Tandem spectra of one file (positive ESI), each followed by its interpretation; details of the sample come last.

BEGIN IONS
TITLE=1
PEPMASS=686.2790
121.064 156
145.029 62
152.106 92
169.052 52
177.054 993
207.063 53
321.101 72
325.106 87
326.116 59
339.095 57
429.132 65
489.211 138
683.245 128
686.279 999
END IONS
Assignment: Ion formula probably C35H44NO13+. This scan alone may not settle the call. (p = 0.82). RT 2.4 min.
Peaks: m/z 686.279 C35H44NO13+ precursor; m/z 489.211 C26H33O9+; m/z 325.106 C19H17O5+; m/z 177.054 C10H9O3+; m/z 145.029 C9H5O2+; m/z 121.064 C8H9O+

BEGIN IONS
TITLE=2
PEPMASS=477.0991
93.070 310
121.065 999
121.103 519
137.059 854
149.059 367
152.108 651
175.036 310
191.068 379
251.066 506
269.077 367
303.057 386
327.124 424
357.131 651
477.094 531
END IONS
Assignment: Fragments with one fitting formula: 121.065 C8H9O+, 93.070 C7H9+. RT 2.5 min.

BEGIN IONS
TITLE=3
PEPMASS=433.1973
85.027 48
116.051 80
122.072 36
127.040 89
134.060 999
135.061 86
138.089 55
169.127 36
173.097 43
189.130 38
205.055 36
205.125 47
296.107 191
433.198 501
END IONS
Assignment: Ion C22H29N2O7+, likely [M+H]+ of C22H28N2O7; structure open. Likely class: Benzene and substituted derivatives. This scan alone may not settle the call. (p = 0.91). RT 2.6 min.
Chance of each structure for C22H28N2O7 [M+H]+: CNc1ccccc1C(=O)OCC1OC(Oc2ccc(CCN)cc2)C(O)C(O)C1O (in silico): 0.17; none of these: 0.83
Peaks: m/z 433.198 C22H29N2O7+ precursor; m/z 173.097 C12H13O+; m/z 134.060 C8H8NO+; m/z 127.040 C6H7O3+

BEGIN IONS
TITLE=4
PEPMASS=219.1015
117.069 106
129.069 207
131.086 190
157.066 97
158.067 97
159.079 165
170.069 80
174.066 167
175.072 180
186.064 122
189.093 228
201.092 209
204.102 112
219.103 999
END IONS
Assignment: Fragments with one fitting formula: 131.086 C10H11+. RT 2.6 min.

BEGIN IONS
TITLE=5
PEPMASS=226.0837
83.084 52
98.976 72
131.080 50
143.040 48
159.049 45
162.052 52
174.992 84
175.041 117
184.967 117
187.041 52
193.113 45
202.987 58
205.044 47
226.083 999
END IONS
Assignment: Composition C12H13NNaO2+; not identified further. Another ion of the same compound would help confirm this. RT 2.6 min.

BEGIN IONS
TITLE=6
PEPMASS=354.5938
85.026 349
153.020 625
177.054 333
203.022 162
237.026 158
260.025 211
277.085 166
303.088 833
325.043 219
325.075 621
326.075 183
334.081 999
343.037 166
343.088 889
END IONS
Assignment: No annotation. RT 2.8 min.

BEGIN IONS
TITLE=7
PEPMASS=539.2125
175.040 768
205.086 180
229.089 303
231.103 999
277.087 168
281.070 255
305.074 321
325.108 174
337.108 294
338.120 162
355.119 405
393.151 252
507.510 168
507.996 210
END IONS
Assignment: Ion formula probably C26H35O12+. This scan alone may not settle the call. RT 2.9 min.

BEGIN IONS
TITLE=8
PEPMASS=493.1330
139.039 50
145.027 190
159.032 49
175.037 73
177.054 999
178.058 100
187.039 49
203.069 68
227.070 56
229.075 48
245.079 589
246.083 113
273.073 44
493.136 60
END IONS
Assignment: Composition C23H25O12+; not identified further. This scan alone may not settle the call. (p = 0.94). RT 2.9 min.
Peaks: m/z 493.136 C23H25O12+ precursor; m/z 227.070 C14H11O3+; m/z 203.069 C12H11O3+; m/z 187.039 C11H7O3+; m/z 177.054 C10H9O3+; m/z 145.027 C9H5O2+; m/z 139.039 C7H7O3+

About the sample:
Sample origin: Citrus sinensis
Instrument: maXis 4G
Study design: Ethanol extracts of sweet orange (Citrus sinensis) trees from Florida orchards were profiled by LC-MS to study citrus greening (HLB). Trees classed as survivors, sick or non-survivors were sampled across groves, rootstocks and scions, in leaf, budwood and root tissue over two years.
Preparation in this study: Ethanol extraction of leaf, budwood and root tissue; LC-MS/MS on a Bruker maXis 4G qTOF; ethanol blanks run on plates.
Run details: disease rating: 1; health: Non-Survivor; setting: orchard grove; extract: ethanol; strain: Parson Brown scion; material: Budwood; genotype: rootstock Sour Orange
Project: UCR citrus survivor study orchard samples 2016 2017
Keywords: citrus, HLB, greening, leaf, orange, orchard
